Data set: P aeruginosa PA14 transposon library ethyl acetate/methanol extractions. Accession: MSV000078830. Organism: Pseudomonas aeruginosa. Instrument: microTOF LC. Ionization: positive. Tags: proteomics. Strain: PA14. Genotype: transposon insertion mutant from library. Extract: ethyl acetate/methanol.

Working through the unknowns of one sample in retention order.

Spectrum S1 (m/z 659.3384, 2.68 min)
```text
- 70.0654 <10> (C4H8N+)
- 120.0892 <10>
- 155.0824 <5> (C7H11N2O2+)
- 169.0980 <19> (C8H13N2O2+)
- 199.1136 <8>
- 212.1032 <5> (C9H14N3O3+)
- 217.1334 <9> (C13H17N2O+)
- 227.1003 <42>
- 228.0960 <8>
- 229.1242 <24>
- 242.1216 <6> (C8H20NO7+)
- 244.1192 <6>
- 245.1244 <12> (C9H17N4O4+)
- 246.1186 <7> (C8H16N5O4+)
- 247.1236 <6> (C17H15N2+)
- 298.1633 <6>
- 316.1585 <13>
- 326.1956 <8>
- 329.9230 <5>
- 344.1781 <100>
- 345.1864 <16>
- 346.1821 <6>
- 374.1679 <13>
- 375.1768 <6>
- 423.1918 <6>
- 491.2406 <13>
- 588.2925 <6> (C30H42N3O9+ (C2H5N3 lost))
- 659.3360 <8> (C32H47N6O9+ precursor)
```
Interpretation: Ion C32H47N6O9+, likely [M+H]+ of C32H46N6O9; structure open. This scan alone may not settle the call. Estimated probability 0.93.
Chance of each structure for C32H46N6O9 [M+H]+: CC(N)C(=O)N1CCCC1C(=O)NC(Cc1ccccc1)C(=O)N1CCCC1C(=O)NC(CCC(=O)O)C(=O)NC(C(=O)O)C(C)C (in silico) (21%) | not listed (79%)

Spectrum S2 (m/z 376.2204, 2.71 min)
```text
- 70.0674 <23>
- 103.0548 <6> (C8H7+)
- 113.0499 <10>
- 116.0720 <10> (C5H10NO2+)
- 120.0820 <50> (C8H10N+)
- 121.0727 <9>
- 130.0523 <8>
- 133.0423 <7>
- 144.0768 <6> (C5H10N3O2+)
- 174.0696 <7>
- 183.1583 <6>
- 185.0871 <7>
- 189.1326 <8>
- 192.1159 <8>
- 204.1461 <7>
- 226.1243 <14> (C15H16NO+)
- 229.1537 <100> (C11H21N2O3+)
- 230.1583 <25>
- 240.1022 <7>
- 244.1787 <9> (C15H22N3+)
- 258.1311 <11>
- 263.1346 <6>
- 264.1120 <8>
- 265.1074 <7>
- 292.1349 <8>
- 323.1614 <7>
- 348.2194 <6>
- 353.1852 <6>
```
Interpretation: Best ion formula, uncertain: C20H30N3O4+. Estimated probability 0.65.
Chance of each structure for C20H29N3O4 [M+H]+: Phe-Pro-Ile, CCC(C)C(NC(=O)C1CCCN1C(=O)C(N)Cc1ccccc1)C(=O)O (31%) | CC(C)C(NC(=O)C1CCN(C(=O)C(N)Cc2ccccc2)CC1)C(=O)O (7%) | not listed (62%)

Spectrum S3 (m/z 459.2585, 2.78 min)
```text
- 70.0653 <6> (C4H8N+)
- 72.0801 <21> (C4H10N+)
- 130.0669 <7> (C9H8N+)
- 136.0737 <16>
- 146.0267 <6>
- 154.0837 <8> (C3H12N3O4+)
- 167.1185 <7> (C9H15N2O+)
- 169.1323 <27> (C9H17N2O+)
- 189.0538 <9> (C11H9O3+)
- 197.1266 <34>
- 229.1290 <6> (C9H17N4O3+)
- 237.1581 <8>
- 242.1015 <6> (C11H16NO5+)
- 243.1142 <6>
- 251.1377 <6>
- 263.1384 <100> (C14H19N2O3+)
- 264.1328 <6> (C13H18N3O3+)
- 275.0693 <6> (C13H11N2O5+)
- 292.1350 <9>
- 294.1650 <6>
- 298.1469 <6>
- 344.0807 <9>
- 357.1374 <7>
- 360.1900 <43> (C19H26N3O4+ (C5H9NO lost))
- 361.1938 <17>
- 362.1960 <6>
- 364.2117 <12> (C20H30NO5+ (C4H5N3 lost))
- 435.1417 <6>
```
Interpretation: Best ion formula, uncertain: C24H35N4O5+. Estimated probability 0.61.
Chance of each structure for C24H34N4O5 [M+H]+: CC(C)C(N)C(=O)N1CCCC1C(=O)N1CCCC1C(=O)NC(Cc1ccccc1)C(=O)O (in silico) (11%) | not listed (89%)

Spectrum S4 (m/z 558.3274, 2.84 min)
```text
- 70.0648 <5> (C4H8N+)
- 171.1512 <6>
- 263.1381 <93>
- 264.1393 <11>
- 360.1922 <100> (C19H26N3O4+)
- 361.1966 <18>
```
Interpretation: [M+H]+ of C29H43N5O6; probably CC(C)C(N)C(=O)NC(C(=O)N1CCCC1C(=O)N1CCCC1C(=O)NC(Cc1ccccc1)C(=O)O)C(C)C or a near isomer. Likely class: Polypeptides. Estimated probability 0.77.
Chance of each structure for C29H43N5O6 [M+H]+: CC(C)C(N)C(=O)NC(C(=O)N1CCCC1C(=O)N1CCCC1C(=O)NC(Cc1ccccc1)C(=O)O)C(C)C (77%) | not listed (23%)

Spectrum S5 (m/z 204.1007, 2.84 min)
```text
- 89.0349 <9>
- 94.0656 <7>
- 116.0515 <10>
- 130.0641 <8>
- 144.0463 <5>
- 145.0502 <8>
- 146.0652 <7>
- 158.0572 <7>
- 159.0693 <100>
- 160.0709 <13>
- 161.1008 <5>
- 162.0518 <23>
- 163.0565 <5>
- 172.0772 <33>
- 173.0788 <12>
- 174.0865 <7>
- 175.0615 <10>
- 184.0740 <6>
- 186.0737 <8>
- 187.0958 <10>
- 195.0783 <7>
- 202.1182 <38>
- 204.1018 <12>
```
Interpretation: Likely calcium adduct ion: CaC9H19NNa+. Estimated probability 0.77.

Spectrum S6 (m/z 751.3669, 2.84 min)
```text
- 136.0737 <26>
- 166.0871 <12> (C9H12NO2+)
- 169.1329 <38> (C9H17N2O+)
- 181.0970 <17> (C9H13N2O2+)
- 197.1266 <26>
- 198.1349 <16> (C8H16N5O+)
- 199.1373 <12>
- 209.0890 <24> (C5H13N4O5+)
- 212.0909 <11>
- 233.1262 <55>
- 261.1259 <73>
- 262.1149 <12> (C8H16N5O5+)
- 263.1399 <91>
- 264.1349 <17> (C13H18N3O3+)
- 293.1274 <11>
- 326.1702 <53>
- 327.1846 <18>
- 342.1799 <39>
- 344.1812 <12>
- 360.1928 <36>
- 361.1792 <14>
- 372.1447 <17>
- 392.1795 <50>
- 461.2498 <27>
- 489.2306 <100>
- 490.2401 <43>
- 491.2293 <14>
- 751.3704 <32> (C38H51N6O10+ precursor)
```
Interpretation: Ion C38H51N6O10+, likely [M+H]+ of C38H50N6O10; structure open. Estimated probability 0.85.
Chance of each structure for C38H50N6O10 [M+H]+: CC(C)C(NC(=O)C1CCCN1C(=O)C(N)Cc1ccc(O)cc1)C(=O)NC(CCC(=O)O)C(=O)N1CCCC1C(=O)NC(Cc1ccccc1)C(=O)O (54%) | CC(C)C(NC(=O)C(N)Cc1ccc(O)cc1)C(=O)N1CCCC1C(=O)NC(CCC(=O)O)C(=O)N1CCCC1C(=O)NC(Cc1ccccc1)C(=O)O (11%) | not listed (35%)

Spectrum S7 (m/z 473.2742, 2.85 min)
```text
- 70.0673 <10>
- 116.0721 <8> (C5H10NO2+)
- 120.0787 <8>
- 121.0830 <5>
- 151.0527 <5> (C12H7+)
- 159.0927 <5> (C10H11N2+)
- 180.0918 <5>
- 183.1403 <5>
- 207.1077 <8> (C6H15N4O4+)
- 215.1559 <6> (C14H19N2+)
- 216.1387 <6> (C14H18NO+)
- 217.1305 <56> (C8H17N4O3+)
- 218.1328 <8>
- 223.0908 <7>
- 229.1548 <100> (C11H21N2O3+)
- 230.1556 <17>
- 231.1559 <14>
- 240.9723 <5>
- 245.1283 <13> (C14H17N2O2+)
- 263.1418 <9>
- 297.1243 <7>
- 321.1823 <8>
- 343.6553 <6>
- 347.1381 <7> (C16H19N4O5+)
- 367.1568 <6>
- 376.2259 <8>
- 404.1996 <5>
- 429.1790 <9>
```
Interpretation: Ion C25H37N4O5+, likely [M+H]+ of C25H36N4O5; structure open. This scan alone may not settle the call. Estimated probability 0.83.
Chance of each structure for C25H36N4O5 [M+H]+: CCC(C)C(NC(=O)C1CCCN1C(=O)C(Cc1ccccc1)NC(=O)C1CCCN1)C(=O)O (in silico) (15%) | CC(C)CC(NC(=O)C1CCCN1C(=O)C(Cc1ccccc1)NC(=O)C1CCCN1)C(=O)O (in silico) (3%) | not listed (82%)

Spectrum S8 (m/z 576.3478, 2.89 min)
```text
- 164.0835 <8>
- 178.1306 <26> (C5H16N5O2+)
- 183.1494 <50> (C10H19N2O+)
- 184.1492 <8>
- 191.0660 <8>
- 205.0579 <10> (C5H9N4O5+)
- 211.1410 <90> (C6H19N4O4+)
- 212.1464 <12>
- 219.1005 <9>
- 223.1529 <80>
- 224.1630 <8>
- 229.1534 <18> (C11H21N2O3+)
- 234.1151 <10>
- 251.1497 <100>
- 252.1571 <16>
- 257.1046 <10>
- 294.1320 <10>
- 314.1950 <10>
- 324.2379 <15>
- 326.2059 <52>
- 339.0738 <10>
- 356.2103 <14>
- 365.2049 <11> (C19H29N2O5+)
- 387.1592 <8> (C20H23N2O6+)
- 433.6801 <9>
- 462.2779 <9> (C22H36N7O4+)
- 463.7043 <11>
- 512.2246 <10>
```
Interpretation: Ion C28H46N7O6+, likely [M+H]+ of C28H45N7O6; structure open. Likely class: Polypeptides. Estimated probability 0.89.
Chance of each structure for C28H45N7O6 [M+H]+: CC(C)CC(NC(=O)C1CCCN1C(=O)C(CC(C)C)NC(=O)C(N)Cc1cnc[nH]1)C(=O)N1CCCC1C(=O)O (18%) | CCC(C)C(NC(=O)C(N)Cc1cnc[nH]1)C(=O)N1CCCC1C(=O)NC(CC(C)C)C(=O)N1CCCC1C(=O)O (in silico) (7%) | CCC(C)C(NC(=O)C1CCCN1C(=O)C(NC(=O)C(N)Cc1cnc[nH]1)C(C)CC)C(=O)N1CCCC1C(=O)O (in silico) (5%) | CC(C)CC(N)C(=O)NC(Cc1cnc[nH]1)C(=O)N1CCCC1C(=O)NC(CC(C)C)C(=O)N1CCCC1C(=O)O (in silico) (3%) | not listed (67%)

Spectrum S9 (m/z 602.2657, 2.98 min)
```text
- 70.0654 <5> (C4H8N+)
- 166.0573 <5>
- 167.0818 <9> (C8H11N2O2+)
- 176.0686 <5>
- 211.1358 <6>
- 217.1331 <100> (C13H17N2O+)
- 218.1371 <9>
- 229.1596 <7>
- 245.1254 <35> (C9H17N4O4+)
- 246.1262 <6>
- 257.0920 <7>
- 263.1441 <11>
- 264.1433 <5>
- 279.1333 <6> (C14H19N2O4+)
- 297.0255 <5>
- 312.1400 <6>
- 316.1190 <5>
- 340.1327 <32>
- 341.1388 <7>
- 361.1966 <6>
- 367.1814 <5>
- 389.1941 <5>
- 394.6961 <8>
- 404.2283 <7>
- 416.5047 <5>
- 424.1233 <6>
- 459.2094 <5>
- 484.2979 <5>
```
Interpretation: Ion C29H40N5O7S+, likely [M+H]+ of C29H39N5O7S; structure open. This scan alone may not settle the call. Estimated probability 0.85.
Chance of each structure for C29H39N5O7S [M+H]+: CSCCC(NC(=O)C1CCC(=O)N1)C(=O)N1CCCC1C(=O)NC(Cc1ccccc1)C(=O)N1CCCC1C(=O)O (in silico) (18%) | not listed (82%)

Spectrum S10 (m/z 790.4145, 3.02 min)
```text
- 70.0679 <8>
- 136.0779 <12>
- 155.0777 <16>
- 156.0840 <9>
- 183.1452 <6>
- 217.1325 <21> (C13H17N2O+)
- 229.1531 <56> (C11H21N2O3+)
- 230.1580 <12>
- 233.1329 <12>
- 245.1342 <6>
- 261.1217 <7>
- 269.1704 <6>
- 270.1443 <14>
- 271.1505 <8>
- 286.1756 <16>
- 337.2149 <8>
- 365.2244 <8>
- 383.2275 <100>
- 384.2254 <20>
- 385.2168 <9>
- 390.1786 <7>
- 408.1808 <11>
- 477.2532 <6>
- 495.2437 <6>
- 505.2318 <7>
- 530.2953 <16>
- 531.2924 <7>
- 790.4116 <20> (C41H56N7O9+ precursor)
```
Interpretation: Ion C41H56N7O9+, likely [M+H]+ of C41H55N7O9; structure open. Estimated probability 0.75.
Chance of each structure for C41H55N7O9 [M+H]+: CCC(C)C(NC(=O)C1CCCN1C(=O)CNC(=O)C1CCCN1C(=O)C(Cc1ccccc1)NC(=O)C1CCCN1C(=O)C(N)Cc1ccc(O)cc1)C(=O)O (45%) | CCC(C)C(NC(=O)C1CCCN1C(=O)C(Cc1ccccc1)NC(=O)C1CCCN1C(=O)CNC(=O)C1CCCN1C(=O)C(N)Cc1ccc(O)cc1)C(=O)O (13%) | not listed (42%)

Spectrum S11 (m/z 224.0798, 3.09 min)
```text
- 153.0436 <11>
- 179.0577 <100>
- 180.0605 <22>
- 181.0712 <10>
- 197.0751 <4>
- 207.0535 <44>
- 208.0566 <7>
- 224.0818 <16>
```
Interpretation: [M+H]+ of C13H9N3O: phenazine-1-carboxamide, NC(=O)c1cccc2nc3ccccc3nc12. Some main peaks are unassigned, so the spectrum may be mixed.

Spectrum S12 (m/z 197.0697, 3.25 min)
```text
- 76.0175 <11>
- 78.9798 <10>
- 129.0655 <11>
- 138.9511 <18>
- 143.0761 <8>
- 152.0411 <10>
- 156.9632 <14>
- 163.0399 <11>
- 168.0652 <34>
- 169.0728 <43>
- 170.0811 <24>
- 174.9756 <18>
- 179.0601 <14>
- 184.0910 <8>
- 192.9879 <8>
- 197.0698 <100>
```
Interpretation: Best ion formula, uncertain: C12H9N2O+.

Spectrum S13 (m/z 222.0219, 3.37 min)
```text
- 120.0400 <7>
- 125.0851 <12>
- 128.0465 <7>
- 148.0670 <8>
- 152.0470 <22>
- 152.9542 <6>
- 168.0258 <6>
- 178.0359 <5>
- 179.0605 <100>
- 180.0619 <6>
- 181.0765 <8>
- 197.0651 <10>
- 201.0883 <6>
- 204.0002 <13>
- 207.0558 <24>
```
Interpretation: Best ion formula, uncertain: C10H8NO3S+. This scan alone may not settle the call. Some main peaks are unassigned, so the spectrum may be mixed.

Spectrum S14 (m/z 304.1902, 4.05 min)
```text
- 146.0640 <5>
- 147.0670 <6>
- 158.0696 <6>
- 159.0688 <35>
- 162.0558 <9> (C9H8NO2+)
- 174.0516 <13>
- 174.9940 <4>
- 175.0600 <13>
- 183.0675 <7>
- 184.0775 <11>
- 186.0527 <5>
- 188.0688 <5> (C11H10NO2+)
- 198.0900 <19>
- 210.0942 <7>
- 212.0957 <6>
- 284.1705 <4>
- 286.1792 <100> (C18H24NO2+ (H2O lost))
- 287.1819 <26>
- 304.1866 <14>
```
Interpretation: Best ion formula, uncertain: C18H26NO3+. This scan alone may not settle the call. Estimated probability 0.80.

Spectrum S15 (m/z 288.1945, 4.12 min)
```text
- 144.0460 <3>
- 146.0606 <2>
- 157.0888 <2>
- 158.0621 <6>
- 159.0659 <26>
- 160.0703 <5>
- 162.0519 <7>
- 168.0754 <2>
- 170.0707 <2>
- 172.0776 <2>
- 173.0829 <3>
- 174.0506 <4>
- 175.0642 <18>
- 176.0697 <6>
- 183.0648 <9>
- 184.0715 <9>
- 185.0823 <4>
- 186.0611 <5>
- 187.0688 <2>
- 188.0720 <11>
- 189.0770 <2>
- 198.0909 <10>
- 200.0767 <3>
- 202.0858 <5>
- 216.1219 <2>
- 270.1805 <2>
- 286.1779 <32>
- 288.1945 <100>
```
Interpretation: The ion is C18H26NO2+.

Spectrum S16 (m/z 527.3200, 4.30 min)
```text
- 169.0434 <5>
- 186.0939 <5>
- 258.1791 <5>
- 270.1831 <100>
- 271.1921 <5> (C15H27O4+)
- 272.2082 <15>
- 273.1927 <5>
- 286.1837 <5>
- 313.1331 <4>
- 357.1809 <6>
- 379.0737 <4>
- 379.9802 <4>
- 381.2525 <6> (C18H37O8+)
- 527.3277 <10>
```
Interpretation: [M+Na]+ of C26H48O9; a weak lead is Rha-C10-C10, CCCCCCCC(CC(=O)O)OC(=O)CC(CCCCCCC)OC1OC(C)C(O)C(O)C1O or something close to it. This scan alone may not settle the call. Estimated probability 0.69.
Chance of each structure for C26H48O9 [M+Na]+: Rha-C10-C10, CCCCCCCC(CC(=O)O)OC(=O)CC(CCCCCCC)OC1OC(C)C(O)C(O)C1O (33%) | not listed (67%)

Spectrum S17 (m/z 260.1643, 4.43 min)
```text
- 146.0589 <7> (C9H8NO+)
- 147.0662 <13>
- 175.0618 <60>
- 176.0655 <9>
- 186.0552 <18>
- 188.0688 <10> (C11H10NO2+ (C5H12 lost))
- 189.0744 <3>
- 202.0821 <3>
- 258.1488 <8>
- 260.1653 <100> (C16H22NO2+ precursor)
```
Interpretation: Ion C16H22NO2+, likely [M+H]+ of C16H21NO2; structure open. Estimated probability 0.78.
Chance of each structure for C16H21NO2 [M+H]+: 2-heptyl-3-hydroxy-4(1H)-Quinolone, CCCCCCCc1nc2ccccc2c(O)c1O (39%) | not listed (61%)

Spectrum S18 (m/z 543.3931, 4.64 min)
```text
- 159.0683 <5>
- 186.0855 <5>
- 198.0898 <8> (C13H12NO+)
- 213.0850 <8>
- 230.2687 <7>
- 258.1476 <6> (C16H20NO2+)
- 260.1617 <9> (C16H22NO2+)
- 270.1835 <59> (C18H24NO+)
- 271.1853 <18>
- 272.2000 <100> (C18H26NO+)
- 273.1996 <38>
- 284.1391 <5>
- 286.1765 <23>
- 287.1663 <5>
- 288.1963 <10> (C18H26NO2+)
- 359.0066 <4>
- 461.1271 <5>
```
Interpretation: Best ion formula, uncertain: C36H51N2O2+. Estimated probability 0.82.

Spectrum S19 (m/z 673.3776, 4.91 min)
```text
- 211.1289 <14> (C10H20NaO3+)
- 263.1082 <4>
- 315.1031 <83>
- 316.1066 <12>
- 333.1162 <6>
- 357.1872 <7>
- 381.2577 <59> (C20H38NaO5+)
- 382.2614 <12>
- 503.2482 <22>
- 504.2444 <6>
- 527.3185 <17> (C26H48NaO9+)
- 528.3149 <8>
- 538.2253 <4>
- 673.3784 <100> (C32H58NaO13+ precursor)
```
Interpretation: [M+Na]+ of C32H58O13; a weak lead is Rha-Rha-C10-C10, CCCCCCCC(CC(=O)O)OC(=O)CC(CCCCCCC)OC1OC(C)C(O)C(O)C1OC1OC(C)C(O)C(O)C1O or something close to it. Likely class: Fatty Acyls. Estimated probability 0.64.
Chance of each structure for C32H58O13 [M+Na]+: Rha-Rha-C10-C10, CCCCCCCC(CC(=O)O)OC(=O)CC(CCCCCCC)OC1OC(C)C(O)C(O)C1OC1OC(C)C(O)C(O)C1O (64%) | CCCCCCCC(CC(=O)O)OC(=O)CC(CCCCCCC)OC1OC(C)C(O)C(OC2OC(C)C(O)C(O)C2O)C1O (6%) | CCCCCCCC(CC(=O)O)OC(=O)CC(CCCCCCC)OC1(OC2OC(C)C(O)C(O)C2O)COC(C)C(O)C1O (5%) | CCCCCC(C)C(CC(=O)O)OC(=O)CC(OC1OC(C)C(O)C(O)C1OC1OC(C)C(O)C(O)C1O)C(C)CCCCC (4%) | not listed (21%)
